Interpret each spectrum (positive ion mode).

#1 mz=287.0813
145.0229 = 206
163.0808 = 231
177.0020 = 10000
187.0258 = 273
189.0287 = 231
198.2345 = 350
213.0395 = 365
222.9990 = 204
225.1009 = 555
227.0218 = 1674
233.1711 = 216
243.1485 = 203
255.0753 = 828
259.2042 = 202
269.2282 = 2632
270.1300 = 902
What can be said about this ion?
Ion formula probably C9H21O6P2+. A better scan would help confirm this. Much of the strong signal is not assigned to this ion. Retention time: 5.0 min.

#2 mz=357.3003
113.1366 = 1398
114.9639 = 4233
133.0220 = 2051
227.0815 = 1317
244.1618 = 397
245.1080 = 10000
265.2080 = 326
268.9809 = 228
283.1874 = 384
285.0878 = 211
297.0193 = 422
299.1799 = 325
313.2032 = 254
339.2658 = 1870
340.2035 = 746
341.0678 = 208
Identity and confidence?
Composition C21H41O4+; not identified further. A better scan would help confirm this. Much of the strong signal is not assigned to this ion. Retention time: 5.8 min.

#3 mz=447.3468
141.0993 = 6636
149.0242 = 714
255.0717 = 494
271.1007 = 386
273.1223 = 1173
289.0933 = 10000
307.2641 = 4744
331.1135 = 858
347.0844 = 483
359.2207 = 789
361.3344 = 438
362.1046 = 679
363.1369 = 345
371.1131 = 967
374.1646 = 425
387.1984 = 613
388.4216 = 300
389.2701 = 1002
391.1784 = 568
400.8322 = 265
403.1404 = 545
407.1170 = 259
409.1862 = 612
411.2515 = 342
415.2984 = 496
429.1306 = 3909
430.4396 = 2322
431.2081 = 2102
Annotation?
Ion formula probably C28H47O4+. Much of the strong signal is not assigned to this ion. Retention time: 5.4 min.

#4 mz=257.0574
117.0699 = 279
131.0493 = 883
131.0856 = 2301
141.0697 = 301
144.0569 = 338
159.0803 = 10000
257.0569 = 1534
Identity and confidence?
Precursor loses H3PO4 to 159.0803. Tentative formulas, best first: C11H14O5P+ (score 0.84, explains 92%); C13H14KO3+ (score 0.09, explains 92%). The first would be C11H13O5P as [M+H]+. If C11H14O5P+: fragment formulas: 159.0803 C11H11O+, 131.0856 C10H11+, 131.0493 C9H7O+. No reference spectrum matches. Retention time: 5.2 min.

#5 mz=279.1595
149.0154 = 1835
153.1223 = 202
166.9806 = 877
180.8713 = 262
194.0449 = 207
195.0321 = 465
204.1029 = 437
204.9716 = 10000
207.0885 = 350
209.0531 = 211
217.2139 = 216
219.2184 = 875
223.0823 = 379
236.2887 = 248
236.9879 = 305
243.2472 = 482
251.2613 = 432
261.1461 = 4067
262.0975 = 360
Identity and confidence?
Composition C16H23O4+; not identified further. A better scan would help confirm this. Much of the strong signal is not assigned to this ion. Retention time: 5.0 min.

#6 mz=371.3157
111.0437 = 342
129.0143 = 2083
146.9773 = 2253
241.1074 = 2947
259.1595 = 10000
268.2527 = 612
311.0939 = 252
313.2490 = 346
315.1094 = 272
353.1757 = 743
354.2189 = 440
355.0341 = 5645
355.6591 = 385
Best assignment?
Composition C22H43O4+; not identified further. A better scan would help confirm this. Much of the strong signal is not assigned to this ion. Retention time: 5.7 min.

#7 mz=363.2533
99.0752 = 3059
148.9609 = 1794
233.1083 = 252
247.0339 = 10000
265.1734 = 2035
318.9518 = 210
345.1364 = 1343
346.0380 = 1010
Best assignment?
Ion formula probably C22H35O4+. A better scan would help confirm this. Much of the strong signal is not assigned to this ion. Retention time: 5.0 min.

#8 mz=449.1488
147.1165 = 398
260.9920 = 2390 [C5H11O8P2+ (loss of C14H20)]
337.0232 = 6938 [C11H15O8P2+ (loss of C8H16)]
393.0856 = 10000 [C15H23O8P2+ (loss of C4H8)]
449.1478 = 2266 [C19H31O8P2+ precursor]
What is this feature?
Ion formula probably C19H31O8P2+. A better scan would help confirm this. Retention time: 5.4 min.
Candidates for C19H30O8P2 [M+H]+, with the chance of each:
CC(C)(C)c1ccc(OP2(=O)OCC3(COP(=O)(O)OC3)CO2)c(C(C)(C)C)c1 (32%)
not listed (68%)

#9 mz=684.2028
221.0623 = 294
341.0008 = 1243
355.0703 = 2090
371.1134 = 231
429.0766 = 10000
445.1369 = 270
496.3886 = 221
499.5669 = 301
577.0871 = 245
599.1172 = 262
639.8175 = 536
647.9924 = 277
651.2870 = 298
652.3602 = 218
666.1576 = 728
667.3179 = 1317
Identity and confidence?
Likely siloxane background ion. A better scan would help confirm this. Retention time: 4.8 min.

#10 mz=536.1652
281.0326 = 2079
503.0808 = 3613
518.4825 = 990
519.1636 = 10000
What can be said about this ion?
Likely siloxane background ion. A better scan would help confirm this. Retention time: 5.1 min.

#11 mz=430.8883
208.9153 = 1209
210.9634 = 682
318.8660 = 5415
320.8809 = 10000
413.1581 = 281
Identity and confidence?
Likely inorganic or metal-containing ion. A better scan would help confirm this. Retention time: 5.5 min.

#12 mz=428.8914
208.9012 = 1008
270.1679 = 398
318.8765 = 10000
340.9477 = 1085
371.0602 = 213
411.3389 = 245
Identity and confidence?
Likely Tris(1,3-dichloro-2-propyl) phosphate, O=P(OC(CCl)CCl)(OC(CCl)CCl)OC(CCl)CCl (C9H15Cl6O4P, [M+H]+). Likely class: Organic phosphoric acids and derivatives. A better scan would help confirm this. Retention time: 5.8 min.
Candidates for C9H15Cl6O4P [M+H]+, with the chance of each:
Tris(1,3-dichloro-2-propyl) phosphate, O=P(OC(CCl)CCl)(OC(CCl)CCl)OC(CCl)CCl (75%)
not listed (25%)

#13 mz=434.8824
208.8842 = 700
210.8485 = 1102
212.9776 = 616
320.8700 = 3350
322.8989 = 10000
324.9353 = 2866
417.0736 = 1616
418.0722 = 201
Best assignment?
Likely inorganic or metal-containing ion. A better scan would help confirm this. Retention time: 5.2 min.

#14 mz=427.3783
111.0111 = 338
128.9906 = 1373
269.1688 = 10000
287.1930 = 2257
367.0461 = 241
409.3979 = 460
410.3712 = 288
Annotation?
Composition C26H51O4+; not identified further. A better scan would help confirm this. Much of the strong signal is not assigned to this ion. Retention time: 5.9 min.

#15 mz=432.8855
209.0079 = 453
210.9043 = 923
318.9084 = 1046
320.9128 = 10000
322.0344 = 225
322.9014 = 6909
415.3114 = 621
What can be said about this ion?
Likely inorganic or metal-containing ion. Retention time: 5.7 min.

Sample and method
Sample origin: Homo sapiens
Acquired on: LTQ Orbitrap Velos
Preparation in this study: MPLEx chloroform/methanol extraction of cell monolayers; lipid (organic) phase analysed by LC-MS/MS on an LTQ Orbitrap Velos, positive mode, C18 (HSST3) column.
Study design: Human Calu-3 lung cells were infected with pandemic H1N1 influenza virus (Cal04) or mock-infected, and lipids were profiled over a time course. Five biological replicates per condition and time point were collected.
Strain: Calu-3
Material: cultured lung cells, lipid extract
Treatment: mock infection
Extract: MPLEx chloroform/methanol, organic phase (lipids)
Time: 48 h
Method: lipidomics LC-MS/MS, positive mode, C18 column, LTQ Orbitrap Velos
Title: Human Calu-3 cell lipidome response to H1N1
Keywords: omics, lipidomics, H7N9
Accession: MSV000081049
